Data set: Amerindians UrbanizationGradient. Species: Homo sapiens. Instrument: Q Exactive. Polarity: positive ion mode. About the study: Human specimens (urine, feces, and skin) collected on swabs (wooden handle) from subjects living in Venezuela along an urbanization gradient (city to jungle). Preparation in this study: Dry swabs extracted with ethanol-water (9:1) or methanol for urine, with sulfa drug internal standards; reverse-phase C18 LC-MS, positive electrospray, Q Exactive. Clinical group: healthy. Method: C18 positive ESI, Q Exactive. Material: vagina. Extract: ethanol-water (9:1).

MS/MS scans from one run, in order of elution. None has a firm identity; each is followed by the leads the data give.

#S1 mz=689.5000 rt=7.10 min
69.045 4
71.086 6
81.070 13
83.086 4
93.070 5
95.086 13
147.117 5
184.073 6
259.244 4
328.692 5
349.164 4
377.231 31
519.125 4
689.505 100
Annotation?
Low-mass fragments fit 147.117 C11H15+, 95.086 C7H11+, 93.070 C7H9+, 83.086 C6H11+, 81.070 C6H9+, 71.086 C5H11+, 69.045 C3H5N2+.

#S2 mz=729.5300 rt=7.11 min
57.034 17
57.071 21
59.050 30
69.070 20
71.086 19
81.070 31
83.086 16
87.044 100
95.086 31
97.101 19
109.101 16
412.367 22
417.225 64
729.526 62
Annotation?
Candidate ion formulas, none certain: C44H73O8+ 0.66. The first would be C44H72O8 as [M+H]+. If C44H73O8+: assigned ions: 417.225 C24H33O6+, 109.101 C8H13+, 97.101 C7H13+, 95.086 C7H11+, 87.044 C4H7O2+, 83.086 C6H11+, 81.070 C6H9+, 71.086 C5H11+, 69.070 C5H9+, 59.050 C3H7O+, 57.071 C4H9+, 57.034 C3H5O+.

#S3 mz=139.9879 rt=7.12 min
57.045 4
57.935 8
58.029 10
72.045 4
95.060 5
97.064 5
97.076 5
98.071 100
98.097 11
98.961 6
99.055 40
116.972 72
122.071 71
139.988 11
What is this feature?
Likely inorganic or metal-containing ion. This scan alone may not settle the call.

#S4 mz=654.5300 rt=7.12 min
81.070 74 C6H9+
93.070 42 C7H9+
95.086 66 C7H11+
107.086 45 C8H11+
109.065 34 C7H9O+
109.102 40 C8H13+
111.081 68 C7H11O+
133.101 42
137.096 55 C9H13O+
149.096 68 C10H13O+
167.107 80 C10H15O2+
183.102 52 C10H15O3+
195.102 61 C11H15O3+
293.175 100 C17H25O4+
What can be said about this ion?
Ion C38H72NO7+, likely [M+NH4]+ of C38H68O7; structure open.

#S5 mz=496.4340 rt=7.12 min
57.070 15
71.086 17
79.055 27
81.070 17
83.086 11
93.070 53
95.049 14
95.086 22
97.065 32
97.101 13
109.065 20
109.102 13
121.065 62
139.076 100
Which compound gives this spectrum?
Candidate ion formulas, none certain: C30H58NO4+ 0.57. If C30H58NO4+: fragment formulas: 139.076 C8H11O2+, 121.065 C8H9O+, 109.102 C8H13+, 109.065 C7H9O+, 97.101 C7H13+, 97.065 C6H9O+, 95.086 C7H11+, 95.049 C6H7O+, 93.070 C7H9+, 83.086 C6H11+, 81.070 C6H9+, 79.055 C6H7+, 71.086 C5H11+, 57.070 C4H9+.

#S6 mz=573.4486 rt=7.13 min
233.115 100 C12H18NaO3+
234.119 6
251.126 2
261.146 15 C14H22NaO3+
573.448 36 C34H62NaO5+ precursor
Annotation?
Best ion formula, uncertain: C34H62NaO5+. Another ion of the same compound would help confirm this.

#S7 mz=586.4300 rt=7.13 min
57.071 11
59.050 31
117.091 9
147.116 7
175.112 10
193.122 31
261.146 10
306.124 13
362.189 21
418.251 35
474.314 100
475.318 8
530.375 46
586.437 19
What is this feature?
Low-mass fragments fit 147.116 C11H15+, 59.050 C3H7O+, 57.071 C4H9+.

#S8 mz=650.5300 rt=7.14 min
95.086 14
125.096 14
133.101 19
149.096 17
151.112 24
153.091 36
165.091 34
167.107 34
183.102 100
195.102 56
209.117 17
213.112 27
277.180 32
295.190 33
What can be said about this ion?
Low-mass fragments fit 95.086 C7H11+. Candidate ion formulas, none certain: C34H72N3O8+ 0.16.

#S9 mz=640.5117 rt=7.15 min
81.070 22 C6H9+
95.086 20 C7H11+
107.086 22 C8H11+
109.101 17 C8H13+
111.081 15 C7H11O+
121.101 13
125.096 25 C8H13O+
137.096 16 C9H13O+
149.097 99 C10H13O+
153.092 12 C9H13O2+
167.107 100 C10H15O2+
195.102 69 C11H15O3+
275.164 52 C17H23O3+
293.175 92 C17H25O4+
Best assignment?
Best ion formula, uncertain: C37H70NO7+. Another ion of the same compound would help confirm this.

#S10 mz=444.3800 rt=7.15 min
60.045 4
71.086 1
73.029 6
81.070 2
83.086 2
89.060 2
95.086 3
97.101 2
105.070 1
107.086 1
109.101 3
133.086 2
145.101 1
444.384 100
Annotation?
Low-mass fragments fit 145.101 C11H13+, 109.101 C8H13+, 107.086 C8H11+, 105.070 C8H9+, 97.101 C7H13+, 95.086 C7H11+, 89.060 C4H9O2+, 83.086 C6H11+, 81.070 C6H9+, 73.029 C3H5O2+, 71.086 C5H11+, 60.045 C2H6NO+. Often a marker: 89.060 (polyethylene glycol unit); isomers are possible.

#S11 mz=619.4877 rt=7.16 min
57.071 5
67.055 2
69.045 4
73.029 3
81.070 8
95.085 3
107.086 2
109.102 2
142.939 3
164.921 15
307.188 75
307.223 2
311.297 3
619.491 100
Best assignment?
Low-mass fragments fit 81.070 C6H9+, 69.045 C3H5N2+, 57.071 C4H9+.

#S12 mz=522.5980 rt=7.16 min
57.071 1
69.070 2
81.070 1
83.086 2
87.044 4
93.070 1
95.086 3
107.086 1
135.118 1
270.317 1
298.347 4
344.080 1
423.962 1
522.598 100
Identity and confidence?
Best ion formula, uncertain: C36H76N+.

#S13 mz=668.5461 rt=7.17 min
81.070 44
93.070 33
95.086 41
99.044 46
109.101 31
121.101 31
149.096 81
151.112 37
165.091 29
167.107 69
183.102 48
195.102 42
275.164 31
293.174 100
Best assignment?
Candidate ion formulas, none certain: C39H74NO7+ 0.71. If C39H74NO7+: fragment formulas: 293.174 C17H25O4+, 275.164 C17H23O3+, 195.102 C11H15O3+, 183.102 C10H15O3+, 167.107 C10H15O2+, 165.091 C10H13O2+, 151.112 C10H15O+, 149.096 C10H13O+, 109.101 C8H13+, 99.044 C5H7O2+, 95.086 C7H11+, 93.070 C7H9+, 81.070 C6H9+.

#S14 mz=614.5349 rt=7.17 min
57.071 6 C4H9+
59.050 7 C3H7O+
67.055 10 C5H7+
69.070 7 C5H9+
81.070 17 C6H9+
83.086 7 C6H11+
87.044 47 C4H7O2+
89.060 6
95.086 21 C7H11+
97.101 5 C7H13+
109.101 10 C8H13+
121.101 4
307.263 100 C20H35O2+
308.267 5
What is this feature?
Best ion formula, uncertain: C36H72NO6+.

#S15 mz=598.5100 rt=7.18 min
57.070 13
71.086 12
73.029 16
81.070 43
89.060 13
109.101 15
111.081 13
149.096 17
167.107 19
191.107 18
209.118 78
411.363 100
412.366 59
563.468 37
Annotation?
Low-mass fragments fit 149.096 C10H13O+, 111.081 C7H11O+, 109.101 C8H13+, 89.060 C4H9O2+, 81.070 C6H9+, 73.029 C3H5O2+, 71.086 C5H11+, 57.070 C4H9+.

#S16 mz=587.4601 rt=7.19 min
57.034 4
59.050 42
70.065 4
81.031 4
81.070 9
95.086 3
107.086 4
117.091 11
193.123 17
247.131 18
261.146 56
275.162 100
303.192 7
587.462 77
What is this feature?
Low-mass fragments fit 81.070 C6H9+, 59.050 C3H7O+.

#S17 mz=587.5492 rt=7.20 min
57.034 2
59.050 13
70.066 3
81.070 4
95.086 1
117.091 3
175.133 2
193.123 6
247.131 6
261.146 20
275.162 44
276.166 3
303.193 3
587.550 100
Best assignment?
Best ion formula, uncertain: C36H72N2NaO2+. Another ion of the same compound would help confirm this.

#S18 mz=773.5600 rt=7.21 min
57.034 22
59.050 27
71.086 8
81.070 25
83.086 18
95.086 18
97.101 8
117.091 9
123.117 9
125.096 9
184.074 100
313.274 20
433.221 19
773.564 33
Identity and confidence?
Low-mass fragments fit 123.117 C9H15+, 117.091 C6H13O2+, 97.101 C7H13+, 95.086 C7H11+, 83.086 C6H11+, 81.070 C6H9+, 71.086 C5H11+, 59.050 C3H7O+, 57.034 C3H5O+.

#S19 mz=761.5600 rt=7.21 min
57.070 5 C4H9+
59.050 13 C3H7O+
69.070 5 C5H9+
81.070 7 C6H9+
83.086 4
86.097 7 C5H12N+
87.044 11 C4H7O2+
91.927 4
95.086 6 C7H11+
117.091 4 C6H13O2+
184.074 100 C5H15NO4P+
185.077 6
268.899 4
307.882 4
What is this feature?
Tentatively the lipid SM 39:7;O2 (C44H77N2O6P, [M+H]+).

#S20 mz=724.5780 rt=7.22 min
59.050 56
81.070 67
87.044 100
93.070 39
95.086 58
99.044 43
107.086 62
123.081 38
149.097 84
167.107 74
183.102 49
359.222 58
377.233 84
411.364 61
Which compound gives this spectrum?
Low-mass fragments fit 149.097 C10H13O+, 123.081 C8H11O+, 107.086 C8H11+, 99.044 C5H7O2+, 95.086 C7H11+, 93.070 C7H9+, 87.044 C4H7O2+, 81.070 C6H9+, 59.050 C3H7O+.

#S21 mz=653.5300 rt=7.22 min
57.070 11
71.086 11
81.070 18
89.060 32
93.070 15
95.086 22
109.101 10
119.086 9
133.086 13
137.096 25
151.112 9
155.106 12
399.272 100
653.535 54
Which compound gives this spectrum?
Low-mass fragments fit 137.096 C9H13O+, 119.086 C9H11+, 109.101 C8H13+, 95.086 C7H11+, 93.070 C7H9+, 89.060 C4H9O2+, 81.070 C6H9+, 71.086 C5H11+, 57.070 C4H9+. Often a marker: 89.060 (polyethylene glycol unit); isomers are possible.

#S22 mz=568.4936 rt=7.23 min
55.055 13 C4H7+
81.070 11 C6H9+
85.065 30 C5H9O+
99.044 100 C5H7O2+
101.060 42 C5H9O2+
113.060 30 C6H9O2+
119.086 12 C9H11+
129.055 14 C6H9O3+
133.101 51
147.117 19 C11H15+
157.102 13 C12H13+
175.112 57 C12H15O+
193.123 73 C12H17O2+
211.133 80 C12H19O3+
What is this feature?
The ion is C34H66NO5+. Class: Carboxylic acids and derivatives. This scan alone may not settle the call.

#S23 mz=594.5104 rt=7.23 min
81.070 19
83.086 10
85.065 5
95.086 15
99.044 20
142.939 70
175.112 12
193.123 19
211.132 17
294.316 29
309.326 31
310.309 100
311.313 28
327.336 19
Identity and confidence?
Low-mass fragments fit 95.086 C7H11+, 85.065 C5H9O+, 83.086 C6H11+, 81.070 C6H9+.

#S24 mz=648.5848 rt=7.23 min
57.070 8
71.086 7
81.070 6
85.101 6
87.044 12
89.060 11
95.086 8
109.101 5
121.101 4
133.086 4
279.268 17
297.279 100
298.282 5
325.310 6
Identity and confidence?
Low-mass fragments fit 95.086 C7H11+, 89.060 C4H9O2+, 87.044 C4H7O2+, 85.101 C6H13+, 81.070 C6H9+, 71.086 C5H11+, 57.070 C4H9+.

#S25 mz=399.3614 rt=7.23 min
73.029 18
81.070 29 C6H9+
83.086 17 C6H11+
95.086 27 C7H11+
97.065 70 C6H9O+
109.065 75 C7H9O+
109.101 22 C8H13+
121.101 18
123.080 18 C8H11O+
135.117 25 C10H15+
163.149 20 C12H19+
177.128 22 C12H17O+
381.351 22 C28H45+
399.362 100 C28H47O+ precursor
Annotation?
[M+H]+ of C28H46O; best candidate, uncertain: campest-4-en-3-one, CC(C)C(C)CCC(C)C1CCC2C3CCC4=CC(=O)CCC4(C)C3CCC12C. Class: Steroids and steroid derivatives.
Possible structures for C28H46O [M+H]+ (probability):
- campest-4-en-3-one, CC(C)C(C)CCC(C)C1CCC2C3CCC4=CC(=O)CCC4(C)C3CCC12C, p=66%
- CCC(C)CCCC(C)C1CCC2C3CCC4=CC(=O)CCC4(C)C3CCC12C, p=3%
- not listed, p=31%

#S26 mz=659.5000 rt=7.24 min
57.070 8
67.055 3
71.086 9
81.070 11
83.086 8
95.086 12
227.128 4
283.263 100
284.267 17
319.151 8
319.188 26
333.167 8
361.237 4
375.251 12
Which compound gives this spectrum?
Low-mass fragments fit 95.086 C7H11+, 83.086 C6H11+, 81.070 C6H9+, 71.086 C5H11+, 57.070 C4H9+.

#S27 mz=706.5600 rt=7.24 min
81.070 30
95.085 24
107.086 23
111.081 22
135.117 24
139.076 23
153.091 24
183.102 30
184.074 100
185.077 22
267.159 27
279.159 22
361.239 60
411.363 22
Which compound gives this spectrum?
Low-mass fragments fit 135.117 C10H15+, 111.081 C7H11O+, 107.086 C8H11+, 95.085 C7H11+, 81.070 C6H9+.

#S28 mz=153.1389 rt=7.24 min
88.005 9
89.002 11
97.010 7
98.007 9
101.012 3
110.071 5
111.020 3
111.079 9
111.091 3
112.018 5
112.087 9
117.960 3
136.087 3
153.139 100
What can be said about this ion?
Best ion formula, uncertain: C9H17N2+. Another ion of the same compound would help confirm this.

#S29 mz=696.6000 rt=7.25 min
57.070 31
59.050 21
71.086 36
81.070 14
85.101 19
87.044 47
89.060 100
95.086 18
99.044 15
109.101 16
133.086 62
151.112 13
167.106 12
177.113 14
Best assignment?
Low-mass fragments fit 109.101 C8H13+, 99.044 C5H7O2+, 95.086 C7H11+, 89.060 C4H9O2+, 87.044 C4H7O2+, 85.101 C6H13+, 81.070 C6H9+, 71.086 C5H11+, 59.050 C3H7O+, 57.070 C4H9+. Often a marker: 89.060 (polyethylene glycol unit); isomers are possible.
